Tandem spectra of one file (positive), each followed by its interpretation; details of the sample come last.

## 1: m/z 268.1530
high (>30%): [268.1534 [C14H22NO4+ precursor]]
low (<5%): [250.1037,250.1435,208.1316 [C12H18NO2+ (C2H4O2 lost)],194.1165 [C11H16NO2+ (C3H6O2 lost)],87.0435 [C4H7O2+],232.0948,73.0891,222.1468 [C13H20NO2+ (CH2O2 lost)],250.1794,55.0179 [C3H3O+],250.0693,194.0804 [C10H12NO3+ (C4H10O lost)],158.1168 [C8H16NO2+],208.0961 [C11H14NO3+ (C3H8O lost)],251.1017,147.0201,212.0908 [C10H14NO4+ (C4H8 lost)],141.0536 [C7H9O3+],222.0754,218.0804,190.0850 [C11H12NO2+ (C3H10O2 lost)],93.0099,152.0695 [C8H10NO2+],223.1070,222.1120 [C12H16NO3+ (C2H6O lost)],190.1222 [C12H16NO+ (C2H6O3 lost)],136.0753 [C8H10NO+]]
Call: Tentative composition C14H22NO4+. (p = 0.82). Retention time: 2.1 min.

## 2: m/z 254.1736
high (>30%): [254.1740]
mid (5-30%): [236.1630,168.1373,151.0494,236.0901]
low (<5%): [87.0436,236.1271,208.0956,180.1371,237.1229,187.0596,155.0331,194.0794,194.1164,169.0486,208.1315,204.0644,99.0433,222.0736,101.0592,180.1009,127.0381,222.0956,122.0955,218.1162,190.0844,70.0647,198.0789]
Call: Tentative composition C14H24NO3+. Retention time: 2.1 min.

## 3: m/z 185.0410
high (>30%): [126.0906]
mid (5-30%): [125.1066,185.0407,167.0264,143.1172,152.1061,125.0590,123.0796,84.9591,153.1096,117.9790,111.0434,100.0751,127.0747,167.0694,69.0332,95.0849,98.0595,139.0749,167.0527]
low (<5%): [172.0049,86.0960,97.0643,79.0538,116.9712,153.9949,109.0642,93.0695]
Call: Tentative composition C6H10NaO5+. Some main peaks are unassigned, so the spectrum may be mixed. Retention time: 2.1 min.

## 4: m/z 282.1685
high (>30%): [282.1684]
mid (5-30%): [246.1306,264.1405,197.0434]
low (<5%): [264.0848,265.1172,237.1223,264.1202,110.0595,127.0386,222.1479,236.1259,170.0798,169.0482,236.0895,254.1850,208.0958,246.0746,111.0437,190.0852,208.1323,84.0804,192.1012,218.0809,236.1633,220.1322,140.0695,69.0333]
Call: Tentative composition C15H24NO4+. This ion alone may not settle the call. Retention time: 2.1 min.

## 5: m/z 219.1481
high (>30%): [219.1476 [C13H19N2O+ precursor],160.0748 [C10H10NO+ (C3H9N lost)]]
mid (5-30%): [97.0643 [C6H9O+],129.0539,125.0590,157.0851,59.0491 [C3H7O+],60.0807 [C3H10N+],111.0434,127.0747]
low (<5%): [146.0593 [C9H8NO+ (C4H11N lost)],101.0592,132.0800 [C9H10N+ (C4H9NO lost)],87.0436,170.0800,128.0698,171.0575,139.0747,132.0435,188.1059,95.0486,176.0811,138.0542,113.0591,151.0746,96.0439,99.0435,71.0488]
Call: C13H19N2O+; most likely C13H18N2O as [M+H]+. No structure assigned. (p = 0.77). Retention time: 2.1 min.

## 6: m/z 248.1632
high (>30%): [248.1633 [C15H22NO2+ precursor]]
mid (5-30%): [116.1063 [C6H14NO+],98.0959 [C6H12N+]]
low (<5%): [141.0539,170.0804,115.0382,126.0906 [C7H12NO+],216.1211,139.0381,230.1171,113.0591 [C6H9O2+],198.0746,206.1160 [C12H16NO2+ (C3H6 lost)],71.0488 [C4H7O+],216.0850,83.0487 [C5H7O+],156.0648,230.0981,173.0804,224.9260,188.0690,72.9616,230.1548,230.1351,128.0700 [C6H10NO2+],213.0744,84.0805 [C5H10N+],120.0802 [C8H10N+]]
Call: C15H22NO2+; most likely C15H21NO2 as [M+H]+. No structure assigned. (p = 0.77). Retention time: 2.3 min.
Chance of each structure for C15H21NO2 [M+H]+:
  Indenolol, CC(C)NCC(O)COc1cccc2c1C=CC2 12%
  something else 88%

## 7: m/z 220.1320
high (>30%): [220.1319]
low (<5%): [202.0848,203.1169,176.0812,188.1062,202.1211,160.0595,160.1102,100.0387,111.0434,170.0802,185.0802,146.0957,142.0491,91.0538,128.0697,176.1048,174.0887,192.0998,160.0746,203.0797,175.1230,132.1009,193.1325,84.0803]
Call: Tentative composition C13H18NO2+. This scan alone may not settle the call. Retention time: 2.3 min.

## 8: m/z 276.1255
high (>30%): [85.0279 [C4H5O2+],276.1243 [C12H22NO4S+ precursor]]
mid (5-30%): [115.0206 [C5H7OS+],217.0517 [C9H13O4S+ (C3H9N lost)],60.0807 [C3H10N+]]
low (<5%): [99.0435 [C5H7O2+],144.1011,258.1508]
Call: Tentative composition C12H22NO4S+. (p = 0.88). Retention time: 2.4 min.

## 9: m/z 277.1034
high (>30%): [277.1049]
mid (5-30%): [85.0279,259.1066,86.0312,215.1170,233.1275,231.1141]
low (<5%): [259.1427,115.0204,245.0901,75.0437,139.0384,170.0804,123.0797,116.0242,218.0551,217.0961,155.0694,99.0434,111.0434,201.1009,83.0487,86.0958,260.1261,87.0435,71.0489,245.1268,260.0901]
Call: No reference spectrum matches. No formula scored well. By mass alone: 170.0804 C8H12NO3+, 155.0694 C8H11O3+, 139.0384 C7H7O3+, 123.0797 C8H11O+, 111.0434 C6H7O2+, 99.0434 C5H7O2+, 87.0435 C4H7O2+, 86.0958 C5H12N+, 85.0279 C4H5O2+, 83.0487 C5H7O+, 75.0437 C3H7O2+, 71.0489 C4H7O+. Retention time: 2.4 min.

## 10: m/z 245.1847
high (>30%): [245.1848 [C12H25N2O3+ precursor],114.0907 [C6H12NO+ (piece *C(=O)CCCCCN)],228.1581 [C12H22NO3+ (NH3 lost)]]
mid (5-30%): [132.1012 [C6H14NO2+ (piece *NCCCCCC(=O)O)],227.1739 [C12H23N2O2+ (H2O lost)],69.0696 [C5H9+],96.0802 [C6H10N+],126.0543 [C6H8NO2+],177.0942,102.0544 [C4H8NO2+]]
low (<5%): [176.0909,84.0440 [C4H6NO+],115.0746 [C6H11O2+ (piece *CCCCCC(=O)O)],227.0806,86.0959 [C5H12N+ (piece *CCCCCN)],111.0434 [C6H7O2+],75.0436 [C3H7O2+],97.0642 [C6H9O+],128.0699,125.0589,79.0538,182.0952,112.0750,83.0487,72.0804,103.0579,130.0854,99.0434]
Call: [M+H]+ of C12H24N2O3, probably N-(6-aminohexanoyl)-6-aminohexanoic acid, NCCCCCC(=O)NCCCCCC(=O)O. Class: Fatty Acyls. (p = 0.72). Retention time: 2.3 min.
Chance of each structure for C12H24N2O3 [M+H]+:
  N-(6-aminohexanoyl)-6-aminohexanoic acid, NCCCCCC(=O)NCCCCCC(=O)O 72%
  something else 28%

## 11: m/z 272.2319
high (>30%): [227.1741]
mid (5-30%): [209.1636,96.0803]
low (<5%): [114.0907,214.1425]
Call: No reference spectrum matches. Tentative formulas, best first: C14H30N3O2+ (74% of fragment height). If right, neutral C14H29N3O2, [M+H]+. If C14H30N3O2+: assigned ions: 227.1741 C12H23N2O2+, 209.1636 C12H21N2O+, 114.0907 C6H12NO+, 96.0803 C6H10N+. Mass differences fit C2H7N to 227.1741. Retention time: 2.3 min.

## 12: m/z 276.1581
high (>30%): [276.1582 [C16H22NO3+ precursor]]
mid (5-30%): [85.0279 [C4H5O2+]]
low (<5%): [115.0207,258.1516,203.0796,259.1089,244.1162,241.1055,144.1014 [C7H14NO2+],158.0804 [C7H12NO3+],217.0517,99.0435 [C5H7O2+],217.0957,60.0807 [C3H10N+],214.1575 [C15H20N+ (CH2O3 lost)],226.1061,216.1011 [C13H14NO2+ (C3H8O lost)],184.0956 [C9H14NO3+ (C7H8 lost)],84.0439 [C4H6NO+],74.0596 [C3H8NO+],150.0906 [C9H12NO+],86.0960 [C5H12N+],125.0589 [C7H9O2+],124.0749 [C7H10NO+],83.0488 [C5H7O+],113.0588 [C6H9O2+],136.0753 [C8H10NO+],216.1375 [C14H18NO+ (C2H4O2 lost)]]
Call: Tentative composition C16H22NO3+. (p = 0.81). Retention time: 2.3 min.

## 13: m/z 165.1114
high (>30%): [59.0491 [C3H7O+],103.0748 [C5H11O2+ (piece *CCOCCOC)]]
mid (5-30%): [89.0592 [C4H9O2+ (C3H8O2 lost)]]
low (<5%): [151.0620,138.0907,133.0851,141.9780]
Call: [M+H]+ of C7H16O4, probably Triethylene glycol monomethyl ether, COCCOCCOCCO. Class: Organooxygen compounds. (p = 0.74). Retention time: 2.2 min.
Chance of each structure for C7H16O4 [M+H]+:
  Triethylene glycol monomethyl ether, COCCOCCOCCO 74%
  something else 26%

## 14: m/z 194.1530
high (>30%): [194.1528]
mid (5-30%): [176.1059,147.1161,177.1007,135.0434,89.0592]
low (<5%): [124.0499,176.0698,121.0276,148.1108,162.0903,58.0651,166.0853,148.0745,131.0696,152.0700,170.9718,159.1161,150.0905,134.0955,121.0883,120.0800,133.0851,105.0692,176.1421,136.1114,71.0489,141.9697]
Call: C12H20NO+; most likely C12H19NO as [M+H]+. No structure assigned. Retention time: 2.1 min.

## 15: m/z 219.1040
high (>30%): [160.0748,97.0643 [C6H9O+],129.0539 [C6H9O3+ (C4H10S lost)],125.0591 [C7H9O2+ (C3H10OS lost)]]
mid (5-30%): [157.0851 [C8H13O3+ (C2H6S lost)],59.0491 [C3H7O+],101.0592 [C5H9O2+],127.0747 [C7H11O2+ (C3H8OS lost)],60.0807,87.0436 [C4H7O2+],132.0801]
low (<5%): [171.0580,132.0437,55.0179,99.0436,85.0644,176.0814,111.0437,201.1026,174.0907,191.1183,69.0332,129.0905,71.0488,191.0569,202.0856,113.0590]
Call: Tentative composition C10H19O3S+. The call may need more than this one scan. (p = 0.72). Retention time: 2.1 min.

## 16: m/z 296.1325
high (>30%): [139.0383 [C7H7O3+],127.0384 [C6H7O3+],187.0591 [C8H11O5+],243.0848 [C11H15O6+ (2 H2O + NH3 lost)]]
mid (5-30%): [103.0384 [C4H7O3+],278.1010,97.0279 [C5H5O2+],183.0643 [C9H11O4+],229.0696 [C10H13O6+ (CH9NO2 lost)],278.1387,247.0800 [C10H15O7+ (CH7NO lost)],219.0856 [C9H15O6+ (C2H7NO2 lost)],211.0587 [C10H11O5+ (CH11NO3 lost)],278.1745,250.1046,151.0383 [C8H7O3+],99.0436 [C5H7O2+],169.0484 [C8H9O4+],236.0887,85.0280 [C4H5O2+],109.0277 [C6H5O2+],179.0332 [C9H7O4+],145.0492 [C6H9O4+],232.0954,279.1333,260.0886,218.0795,111.0434 [C6H7O2+]]
Call: Tentative composition C11H22NO8+. (p = 0.56). Retention time: 2.3 min.

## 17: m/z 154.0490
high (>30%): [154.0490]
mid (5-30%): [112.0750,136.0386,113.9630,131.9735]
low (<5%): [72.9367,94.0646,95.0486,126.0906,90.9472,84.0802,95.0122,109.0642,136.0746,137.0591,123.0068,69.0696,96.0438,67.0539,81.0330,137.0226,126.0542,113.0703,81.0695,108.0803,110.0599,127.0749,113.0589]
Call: The ion is C7H8NO3+. Retention time: 2.1 min.

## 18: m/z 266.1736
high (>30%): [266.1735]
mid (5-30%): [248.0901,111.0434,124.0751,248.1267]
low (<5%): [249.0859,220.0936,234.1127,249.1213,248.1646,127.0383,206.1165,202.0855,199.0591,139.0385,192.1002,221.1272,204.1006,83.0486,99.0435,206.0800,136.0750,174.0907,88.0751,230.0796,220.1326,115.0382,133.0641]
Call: The ion is C15H24NO3+. This scan alone may not settle the call. Retention time: 2.4 min.

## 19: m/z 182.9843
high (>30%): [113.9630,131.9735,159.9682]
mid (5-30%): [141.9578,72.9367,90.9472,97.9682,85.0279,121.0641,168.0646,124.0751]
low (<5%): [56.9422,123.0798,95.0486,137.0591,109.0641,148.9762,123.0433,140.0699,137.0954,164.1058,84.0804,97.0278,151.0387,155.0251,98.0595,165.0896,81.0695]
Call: Reads as inorganic or metal-containing ion. (p = 0.80). Retention time: 2.1 min.

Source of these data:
Listed for the study as a whole: environmental samples, Synechococcus
Acquired on: Q Exactive Plus
Preparation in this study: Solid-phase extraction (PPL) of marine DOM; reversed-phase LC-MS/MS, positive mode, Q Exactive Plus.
Method: positive mode MS2, Q Exactive Plus
Material: marine dissolved organic matter
Title: DOM Inter-Laboratory-LCMS-2021-Lab030
